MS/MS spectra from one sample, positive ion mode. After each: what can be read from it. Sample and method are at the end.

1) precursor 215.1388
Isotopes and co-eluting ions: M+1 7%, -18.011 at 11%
{"mass_to_charge": [70.065,84.081,132.066,215.140], "rel": [100,3,2,3], "label": ["C4H8N+","","","precursor"]}
Result: Likely H-Pro-Val-OH, CC(C)C(NC(=O)C1CCCN1)C(=O)O or a close isomer (C10H18N2O3, [M+H]+). Likely class: Carboxylic acids and derivatives. Eluted at 857 s. Energy setting: 50.
Possible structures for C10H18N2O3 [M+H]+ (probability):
77% H-Pro-Val-OH, CC(C)C(NC(=O)C1CCCN1)C(=O)O
23% not listed

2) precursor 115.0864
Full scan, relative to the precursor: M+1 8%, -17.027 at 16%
{"mass_to_charge": [70.065,88.054,97.076,115.086], "rel": [100,2,5,8], "label": ["C4H8N+ loss of CH3NO","","C5H9N2+ loss of H2O","precursor"]}
Result: The ion is C5H11N2O+. Likely class: Carboxylic acids and derivatives. Eluted at 857 s. Energy setting: 50.
Possible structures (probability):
30% Ornithine, NCCCC(N)C(=O)O as [M+H-H2O]+
6% prolinamide, NC(=O)C1CCCN1 as [M+H]+
4% 3-aminopiperidin-2-one, NC1CCCNC1=O as [M+H]+
60% not listed

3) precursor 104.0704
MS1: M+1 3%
{"mass_to_charge": [56.049,57.033,58.065,61.011,72.026,87.044,104.071], "rel": [100,7,9,55,3,4,6], "label": ["C3H6N+ loss of CH4O2","C3H5O+ loss of CH5NO","C3H8N+ loss of CH2O2","","","C4H7O2+ loss of NH3","precursor"]}
Result: Likely formula C4H9NO2 ([M+H]+, ion C4H10NO2+). Eluted at 858 s. Energy setting: 50.
Possible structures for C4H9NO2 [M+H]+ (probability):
11% (3-aminooxetan-3-yl)methanol, NC1(CO)COC1
89% not listed

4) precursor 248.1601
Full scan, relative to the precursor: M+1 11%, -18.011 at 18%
{"mass_to_charge": [56.049,70.065,74.060,84.044,84.081,129.102,130.086,147.113], "rel": [9,4,26,4,100,19,18,10], "label": ["C3H6N+","C4H8N+","C3H8NO+","","C5H10N+","C6H13N2O+","C6H12NO2+","C6H15N2O2+"]}
Result: Likely Thr-Lys, CC(O)C(N)C(=O)NC(CCCCN)C(=O)O or a close isomer (C10H21N3O4, [M+H]+). Likely class: Carboxylic acids and derivatives. Eluted at 858 s. Energy setting: 50.
Possible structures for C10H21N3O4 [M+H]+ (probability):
73% Thr-Lys, CC(O)C(N)C(=O)NC(CCCCN)C(=O)O
27% not listed

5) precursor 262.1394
{"mass_to_charge": [60.044,60.056,70.065,71.992,72.081,84.081,85.084,88.039,112.087,115.087,116.071,121.050,129.102,130.061,130.087,130.097,147.113,158.093,175.119,245.124], "rel": [56,25,100,5,9,61,8,6,16,13,32,5,15,9,9,8,6,21,39,10], "label": ["C2H6NO+","","C4H8N+","","C4H10N+","C5H10N+","","C3H6NO2+","C5H10N3+","C5H11N2O+","C5H10NO2+","C4H9O4+","C6H13N2O+","C4H8N3O2+","C6H12NO2+","C5H12N3O+","C6H15N2O2+","C6H12N3O2+","",""]}
Result: Likely formula C10H19N3O5 ([M+H]+, ion C10H20N3O5+). Likely class: Carboxylic acids and derivatives. The spectrum may be mixed. Eluted at 858 s. Energy setting: 50.

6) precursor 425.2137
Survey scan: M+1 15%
{"mass_to_charge": [70.065,79.891,110.071,135.020,175.118,243.850,262.152], "rel": [100,27,69,24,27,25,30], "label": ["C4H8N+","","C5H8N3+","","C6H15N4O2+","",""]}
Result: Tentatively Ser-Arg-Tyr, NC(N)=NCCCC(NC(=O)C(N)CO)C(=O)NC(Cc1ccc(O)cc1)C(=O)O or a related isomer (C18H28N6O6, [M+H]+). Likely class: Polypeptides. A better scan would help confirm this. Eluted at 858 s. Energy setting: 50.
Possible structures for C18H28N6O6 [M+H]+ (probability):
32% Ser-Arg-Tyr, NC(N)=NCCCC(NC(=O)C(N)CO)C(=O)NC(Cc1ccc(O)cc1)C(=O)O
68% not listed

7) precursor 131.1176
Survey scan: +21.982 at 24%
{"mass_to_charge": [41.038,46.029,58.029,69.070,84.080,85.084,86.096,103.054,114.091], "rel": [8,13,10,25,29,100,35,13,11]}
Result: The ion is C6H15N2O+. Eluted at 858 s. Energy setting: 50.

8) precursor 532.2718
{"mass_to_charge": [70.065,84.081,86.060,182.886,197.102,222.188,270.963], "rel": [98,100,99,37,46,38,42], "label": ["C4H8N+","C5H10N+","C4H8NO+","","","",""]}
Result: The ion is C21H38N7O9+. Likely class: Carboxylic acids and derivatives. A better scan would help confirm this. Eluted at 858 s. Energy setting: 50.

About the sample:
Organism or sample type: Escherichia coli
Mass spectrometer: Thermo Orbitrap Exploris 240
Run details: strain: clinical isolate; dose: 4x MIC; material: culture supernatant; time: 0 h
Title: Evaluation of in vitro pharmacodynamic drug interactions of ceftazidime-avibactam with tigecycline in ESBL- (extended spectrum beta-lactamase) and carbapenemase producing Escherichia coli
